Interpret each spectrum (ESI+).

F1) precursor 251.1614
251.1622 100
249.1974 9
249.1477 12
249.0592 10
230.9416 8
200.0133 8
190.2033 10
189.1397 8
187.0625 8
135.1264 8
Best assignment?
Best ion formula, uncertain: C13H24NaO3+. The call may need more than this one scan. It comes off at 244 s.

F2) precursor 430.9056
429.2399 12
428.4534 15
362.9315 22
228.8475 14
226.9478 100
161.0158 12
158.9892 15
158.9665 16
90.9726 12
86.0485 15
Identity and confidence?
Reads as inorganic or metal-containing ion. This scan alone may not settle the call. (p = 0.75). It comes off at 515 s.

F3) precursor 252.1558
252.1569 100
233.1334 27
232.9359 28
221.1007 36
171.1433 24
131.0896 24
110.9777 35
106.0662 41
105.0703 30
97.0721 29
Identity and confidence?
Best ion formula, uncertain: C12H23NNaO3+. Another ion of the same compound would help confirm this. It comes off at 235 s.

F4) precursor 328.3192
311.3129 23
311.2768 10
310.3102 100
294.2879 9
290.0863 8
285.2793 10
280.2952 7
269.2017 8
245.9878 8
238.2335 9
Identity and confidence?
Best ion formula, uncertain: C20H42NO2+. (p = 0.81). It comes off at 371 s.
Annotated peaks: 285.2793 = C18H37O2+ (C2H5N lost); 310.3102 = C20H40NO+ (H2O lost)

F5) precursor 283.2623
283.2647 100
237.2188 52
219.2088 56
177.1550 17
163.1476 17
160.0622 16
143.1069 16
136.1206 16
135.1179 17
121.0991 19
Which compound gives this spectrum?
Likely the lipid FA 16:1 ethyl ester (C18H34O2, [M+H]+). Much of the strong signal is not assigned to this ion. It comes off at 519 s.

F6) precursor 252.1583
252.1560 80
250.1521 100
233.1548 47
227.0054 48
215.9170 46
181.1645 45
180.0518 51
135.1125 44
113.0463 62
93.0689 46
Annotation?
Best ion formula, uncertain: C12H23NNaO3+. Another ion of the same compound would help confirm this. Much of the strong signal is not assigned to this ion. It comes off at 236 s.

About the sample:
Organism or sample type: Homo sapiens
Instrument: maXis
Study design: Skin swab samples were collected from 17 facial spots of one volunteer every day for 10 days to map the skin surface chemistry over time. Beauty products used by the subject were also analysed to relate skin molecules to product exposure.
Preparation in this study: Skin swabs extracted in 50% ethanol, analysed by LC-MS/MS on a Bruker maXis qTOF.
Run details: material: facial skin swab; time: day 10
Project: 3D molecular analysis of skin surface Time Course -man-Face. MS/MS Data
